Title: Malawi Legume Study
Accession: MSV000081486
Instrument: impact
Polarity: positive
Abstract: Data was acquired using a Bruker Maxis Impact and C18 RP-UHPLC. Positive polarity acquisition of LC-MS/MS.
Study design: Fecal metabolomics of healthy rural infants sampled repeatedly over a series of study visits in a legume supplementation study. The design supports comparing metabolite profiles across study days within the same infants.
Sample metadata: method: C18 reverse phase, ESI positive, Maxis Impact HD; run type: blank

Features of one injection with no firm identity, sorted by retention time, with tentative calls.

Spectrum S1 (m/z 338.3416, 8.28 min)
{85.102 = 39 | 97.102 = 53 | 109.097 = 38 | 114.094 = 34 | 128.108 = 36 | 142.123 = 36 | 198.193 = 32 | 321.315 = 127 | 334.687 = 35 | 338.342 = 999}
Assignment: C22H44NO+; most likely C22H43NO as [M+H]+. No structure assigned.

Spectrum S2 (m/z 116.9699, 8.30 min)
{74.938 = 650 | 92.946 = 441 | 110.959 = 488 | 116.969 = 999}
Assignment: Likely inorganic or metal-containing ion.

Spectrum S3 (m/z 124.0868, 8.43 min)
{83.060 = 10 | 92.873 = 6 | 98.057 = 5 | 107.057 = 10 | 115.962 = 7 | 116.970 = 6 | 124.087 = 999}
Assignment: Ion formula C6H10N3+; adduct and structure open. This scan alone may not settle the call.

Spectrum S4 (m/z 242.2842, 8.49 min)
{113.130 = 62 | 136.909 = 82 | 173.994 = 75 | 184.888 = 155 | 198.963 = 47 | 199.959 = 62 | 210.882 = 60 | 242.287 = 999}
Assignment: Best ion formula, uncertain: C16H36N+.

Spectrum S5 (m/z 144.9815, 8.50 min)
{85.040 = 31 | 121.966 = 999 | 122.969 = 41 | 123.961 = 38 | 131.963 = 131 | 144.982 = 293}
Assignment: Likely inorganic or metal-containing ion.

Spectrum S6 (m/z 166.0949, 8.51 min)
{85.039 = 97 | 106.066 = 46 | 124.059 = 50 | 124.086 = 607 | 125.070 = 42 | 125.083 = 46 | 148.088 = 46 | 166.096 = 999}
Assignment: C8H12N3O+; most likely C8H11N3O as [M+H]+. No structure assigned.

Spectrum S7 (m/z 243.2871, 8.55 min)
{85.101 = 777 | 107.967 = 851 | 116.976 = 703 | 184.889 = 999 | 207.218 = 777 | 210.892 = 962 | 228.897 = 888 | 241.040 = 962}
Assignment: Best ion formula, uncertain: C16H36N+. The selected precursor is its M+1 isotope peak.

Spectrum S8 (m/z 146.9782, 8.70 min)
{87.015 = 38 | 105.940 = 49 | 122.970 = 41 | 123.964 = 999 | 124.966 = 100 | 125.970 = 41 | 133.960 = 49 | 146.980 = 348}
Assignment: Likely inorganic or metal-containing ion.

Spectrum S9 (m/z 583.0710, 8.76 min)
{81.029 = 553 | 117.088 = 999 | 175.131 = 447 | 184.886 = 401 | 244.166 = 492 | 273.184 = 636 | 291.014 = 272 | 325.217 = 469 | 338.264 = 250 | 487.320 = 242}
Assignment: Likely inorganic or metal-containing ion. This scan alone may not settle the call.

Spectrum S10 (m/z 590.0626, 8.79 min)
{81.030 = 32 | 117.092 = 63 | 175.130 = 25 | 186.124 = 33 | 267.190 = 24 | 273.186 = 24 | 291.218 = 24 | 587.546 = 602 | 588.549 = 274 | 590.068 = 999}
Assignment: Likely inorganic or metal-containing ion. This scan alone may not settle the call.

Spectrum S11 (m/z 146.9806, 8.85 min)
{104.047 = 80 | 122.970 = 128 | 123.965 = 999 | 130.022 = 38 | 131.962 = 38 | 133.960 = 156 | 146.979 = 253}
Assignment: Likely inorganic or metal-containing ion.

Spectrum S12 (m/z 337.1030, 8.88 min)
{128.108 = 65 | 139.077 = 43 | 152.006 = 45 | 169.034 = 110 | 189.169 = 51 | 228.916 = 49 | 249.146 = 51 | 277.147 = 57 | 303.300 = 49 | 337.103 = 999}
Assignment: Best ion formula, uncertain: C18H18NaO5+. This scan alone may not settle the call.

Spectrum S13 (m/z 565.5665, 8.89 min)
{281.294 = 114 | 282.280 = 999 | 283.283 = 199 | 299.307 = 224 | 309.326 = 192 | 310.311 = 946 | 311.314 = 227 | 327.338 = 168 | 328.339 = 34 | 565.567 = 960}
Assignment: [M+H]+ of C36H72N2O2; probably N-[2-(hexadecanoylamino)ethyl]octadecanamide, CCCCCCCCCCCCCCCCCC(=O)NCCNC(=O)CCCCCCCCCCCCCCC or a near isomer. Class: Fatty Acyls.
Chance of each structure for C36H72N2O2 [M+H]+: N-[2-(hexadecanoylamino)ethyl]octadecanamide, CCCCCCCCCCCCCCCCCC(=O)NCCNC(=O)CCCCCCCCCCCCCCC, p=73%; something else, p=27%
Fragment ions: m/z 565.567 C36H73N2O2+ (precursor); m/z 327.338 C20H43N2O+; m/z 310.311 C20H40NO+; m/z 309.326 C20H41N2+; m/z 299.307 C18H39N2O+; m/z 282.280 C18H36NO+; m/z 281.294 C18H37N2+

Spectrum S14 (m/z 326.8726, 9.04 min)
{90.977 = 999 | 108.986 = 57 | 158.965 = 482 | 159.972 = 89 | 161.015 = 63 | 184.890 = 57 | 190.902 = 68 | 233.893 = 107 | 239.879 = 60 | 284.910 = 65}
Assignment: Likely inorganic or metal-containing ion. This scan alone may not settle the call.

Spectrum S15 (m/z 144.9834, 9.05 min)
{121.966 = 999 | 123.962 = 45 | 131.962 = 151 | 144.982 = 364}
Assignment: Best ion formula, uncertain: C5H2N2NaS+. The call may need more than this one scan. Much of the strong signal is not assigned to this ion.

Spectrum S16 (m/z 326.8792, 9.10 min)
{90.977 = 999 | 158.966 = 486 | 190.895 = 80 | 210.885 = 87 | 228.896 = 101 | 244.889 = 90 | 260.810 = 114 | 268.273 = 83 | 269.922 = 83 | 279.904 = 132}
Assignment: Probably not a sample metabolite as such: salt cluster ion, C2H4O4Cl2F3Na3K+. This scan alone may not settle the call.

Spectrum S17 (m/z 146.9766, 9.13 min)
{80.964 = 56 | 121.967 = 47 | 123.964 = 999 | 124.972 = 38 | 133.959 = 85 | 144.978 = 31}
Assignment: Likely inorganic or metal-containing ion.

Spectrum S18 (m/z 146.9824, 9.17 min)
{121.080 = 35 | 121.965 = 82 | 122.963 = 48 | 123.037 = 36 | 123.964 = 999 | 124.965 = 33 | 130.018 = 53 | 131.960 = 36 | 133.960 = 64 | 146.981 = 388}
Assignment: Likely inorganic or metal-containing ion.

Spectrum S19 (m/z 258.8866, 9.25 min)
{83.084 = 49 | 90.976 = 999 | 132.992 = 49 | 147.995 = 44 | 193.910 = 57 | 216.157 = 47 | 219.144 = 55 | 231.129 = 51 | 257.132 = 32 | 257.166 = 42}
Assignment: Likely inorganic or metal-containing ion. This scan alone may not settle the call.

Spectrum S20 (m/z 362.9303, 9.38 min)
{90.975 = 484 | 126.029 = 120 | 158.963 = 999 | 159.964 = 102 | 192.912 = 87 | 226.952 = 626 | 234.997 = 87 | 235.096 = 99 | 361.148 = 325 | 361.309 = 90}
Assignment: Likely inorganic or metal-containing ion.

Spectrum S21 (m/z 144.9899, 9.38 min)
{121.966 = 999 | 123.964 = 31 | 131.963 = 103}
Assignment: Likely inorganic or metal-containing ion.

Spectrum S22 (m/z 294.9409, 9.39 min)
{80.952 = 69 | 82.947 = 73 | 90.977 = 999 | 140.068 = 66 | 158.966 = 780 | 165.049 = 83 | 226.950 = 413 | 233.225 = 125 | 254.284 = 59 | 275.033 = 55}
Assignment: Likely inorganic or metal-containing ion.

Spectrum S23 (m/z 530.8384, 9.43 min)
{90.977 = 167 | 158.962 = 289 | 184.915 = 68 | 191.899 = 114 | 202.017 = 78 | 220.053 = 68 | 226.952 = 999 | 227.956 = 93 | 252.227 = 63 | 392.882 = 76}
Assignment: Likely inorganic or metal-containing ion. This scan alone may not settle the call.

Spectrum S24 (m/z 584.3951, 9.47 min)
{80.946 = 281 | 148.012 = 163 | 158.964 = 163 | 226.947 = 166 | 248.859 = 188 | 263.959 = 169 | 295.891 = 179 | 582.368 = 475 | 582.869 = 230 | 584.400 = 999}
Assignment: Unassigned.

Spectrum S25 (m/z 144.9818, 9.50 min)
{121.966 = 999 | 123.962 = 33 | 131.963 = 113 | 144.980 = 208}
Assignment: Likely inorganic or metal-containing ion.

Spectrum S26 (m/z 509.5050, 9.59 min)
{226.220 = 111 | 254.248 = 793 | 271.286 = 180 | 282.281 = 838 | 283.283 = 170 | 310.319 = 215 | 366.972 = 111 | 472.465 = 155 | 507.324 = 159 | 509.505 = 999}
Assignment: [M+H]+ of C32H64N2O2; probably N-[2-(tetradecanoylamino)ethyl]hexadecanamide, CCCCCCCCCCCCCCCC(=O)NCCNC(=O)CCCCCCCCCCCCC or a near isomer. This scan alone may not settle the call.
Chance of each structure for C32H64N2O2 [M+H]+: N-[2-(tetradecanoylamino)ethyl]hexadecanamide, CCCCCCCCCCCCCCCC(=O)NCCNC(=O)CCCCCCCCCCCCC, p=71%; something else, p=29%
Fragment ions: m/z 509.505 C32H65N2O2+ (precursor); m/z 282.281 C18H36NO+; m/z 254.248 C16H32NO+

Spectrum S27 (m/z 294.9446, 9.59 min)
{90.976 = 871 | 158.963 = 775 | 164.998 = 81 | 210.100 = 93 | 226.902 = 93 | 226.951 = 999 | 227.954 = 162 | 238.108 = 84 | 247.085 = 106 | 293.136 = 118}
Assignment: Likely inorganic or metal-containing ion.

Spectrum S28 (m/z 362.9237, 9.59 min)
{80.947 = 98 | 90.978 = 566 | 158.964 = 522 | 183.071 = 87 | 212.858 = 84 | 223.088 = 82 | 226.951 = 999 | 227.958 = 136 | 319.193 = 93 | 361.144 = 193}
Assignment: Likely inorganic or metal-containing ion.

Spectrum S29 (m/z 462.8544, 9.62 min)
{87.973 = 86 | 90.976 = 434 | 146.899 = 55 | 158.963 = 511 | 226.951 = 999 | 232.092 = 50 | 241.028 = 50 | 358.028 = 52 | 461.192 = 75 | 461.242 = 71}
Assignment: Likely inorganic or metal-containing ion.

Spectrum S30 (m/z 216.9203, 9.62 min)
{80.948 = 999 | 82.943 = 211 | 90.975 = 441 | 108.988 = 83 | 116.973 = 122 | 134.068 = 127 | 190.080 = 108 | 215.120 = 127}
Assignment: Best ion formula, uncertain: C5H4Cl3O3+. This scan alone may not settle the call.

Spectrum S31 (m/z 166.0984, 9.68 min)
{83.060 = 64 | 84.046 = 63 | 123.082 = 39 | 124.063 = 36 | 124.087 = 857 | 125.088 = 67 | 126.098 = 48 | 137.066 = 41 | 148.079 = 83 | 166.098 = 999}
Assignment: C8H12N3O+; most likely C8H11N3O as [M+H]+. No structure assigned. This scan alone may not settle the call.
Chance of each structure for C8H11N3O [M+H]+: N-(2,5-dimethylpyrimidin-4-yl)acetamide, CC(=O)Nc1nc(C)ncc1C (in silico), p=7%; CC(=O)Nc1cnc(C)nc1C (in silico), p=3%; CC(=O)Nc1nc(C)cnc1C (in silico), p=3%; something else, p=87%
Fragment ions: m/z 166.098 C8H12N3O+ (precursor); m/z 124.087 C6H10N3+ (loss of C2H2O); m/z 83.060 C4H7N2+ (loss of C4H5NO)

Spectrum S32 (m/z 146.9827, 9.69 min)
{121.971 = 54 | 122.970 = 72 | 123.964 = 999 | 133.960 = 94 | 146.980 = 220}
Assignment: Likely inorganic or metal-containing ion.

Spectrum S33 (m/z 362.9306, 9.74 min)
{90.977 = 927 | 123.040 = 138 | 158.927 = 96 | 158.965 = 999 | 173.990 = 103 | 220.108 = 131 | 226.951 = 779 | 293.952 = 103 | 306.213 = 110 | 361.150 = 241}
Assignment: Likely inorganic or metal-containing ion.

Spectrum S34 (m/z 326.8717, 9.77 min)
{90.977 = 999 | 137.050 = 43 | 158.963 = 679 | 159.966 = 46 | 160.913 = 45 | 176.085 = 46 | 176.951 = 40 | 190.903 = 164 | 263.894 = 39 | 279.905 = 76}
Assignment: Likely inorganic or metal-containing ion. This scan alone may not settle the call.
